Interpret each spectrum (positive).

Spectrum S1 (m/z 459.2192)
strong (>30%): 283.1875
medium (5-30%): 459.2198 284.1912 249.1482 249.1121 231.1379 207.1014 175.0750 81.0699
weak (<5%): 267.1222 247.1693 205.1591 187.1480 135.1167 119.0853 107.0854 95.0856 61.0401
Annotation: C20H36NaO10+; most likely C20H36O10 as [M+Na]+. No structure assigned. This ion alone may not settle the call. RT = 253 s.
Fragment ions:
  m/z 459.2198 precursor
  m/z 283.1875 C14H28NaO4+
  m/z 249.1482 C15H21O3+
  m/z 249.1121 C14H17O4+
  m/z 231.1379 C15H19O2+
  m/z 207.1014 C12H15O3+
  m/z 205.1591 C14H21O+
  m/z 175.0750 C11H11O2+
  m/z 135.1167 C10H15+
  m/z 119.0853 C9H11+
  m/z 95.0856 C7H11+
  m/z 81.0699 C6H9+

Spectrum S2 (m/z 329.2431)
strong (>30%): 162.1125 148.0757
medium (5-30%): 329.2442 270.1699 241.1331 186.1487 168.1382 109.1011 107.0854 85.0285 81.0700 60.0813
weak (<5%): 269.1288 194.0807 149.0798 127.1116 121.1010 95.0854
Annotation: Best ion formula, uncertain: C17H33N2O4+. RT = 254 s.
Fragment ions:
  m/z 329.2442 precursor
  m/z 270.1699 C14H24NO4+
  m/z 186.1487 C10H20NO2+
  m/z 168.1382 C10H18NO+
  m/z 162.1125 C7H16NO3+
  m/z 148.0757 C9H10NO+
  m/z 127.1116 C8H15O+
  m/z 109.1011 C8H13+
  m/z 107.0854 C8H11+
  m/z 95.0854 C7H11+
  m/z 85.0285 C4H5O2+
  m/z 81.0700 C6H9+
  m/z 60.0813 C3H10N+
Structure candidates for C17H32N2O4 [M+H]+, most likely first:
  C[N+](C)(C)CC(CC(=O)[O-])OC(=O)CC1(CCN)CCCCC1 (in silico) (9%)
  CCCCCCCC(=N)CC(=O)OC(CC(=O)[O-])C[N+](C)(C)C (in silico) (5%)
  none of these (86%)

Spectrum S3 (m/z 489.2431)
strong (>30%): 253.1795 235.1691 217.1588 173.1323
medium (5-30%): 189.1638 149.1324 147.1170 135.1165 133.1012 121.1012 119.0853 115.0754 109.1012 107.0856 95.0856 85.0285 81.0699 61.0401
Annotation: Best ion formula, uncertain: C22H37N2O10+. This ion alone may not settle the call. RT = 254 s.
Fragment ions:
  m/z 253.1795 C15H25O3+
  m/z 235.1691 C15H23O2+
  m/z 217.1588 C15H21O+
  m/z 189.1638 C14H21+
  m/z 173.1323 C13H17+
  m/z 149.1324 C11H17+
  m/z 147.1170 C11H15+
  m/z 135.1165 C10H15+
  m/z 133.1012 C10H13+
  m/z 121.1012 C9H13+
  m/z 119.0853 C9H11+
  m/z 115.0754 C6H11O2+
  m/z 109.1012 C8H13+
  m/z 107.0856 C8H11+
  m/z 95.0856 C7H11+
  m/z 85.0285 C4H5O2+
  m/z 81.0699 C6H9+

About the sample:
Species: Homo sapiens
MS platform: Q Exactive
Preparation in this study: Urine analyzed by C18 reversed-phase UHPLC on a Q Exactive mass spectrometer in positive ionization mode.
Material: urine
Method: C18 RP-UHPLC positive mode, Q Exactive
Clinical group: healthy
Dataset: SEED Grants - - Urine
MassIVE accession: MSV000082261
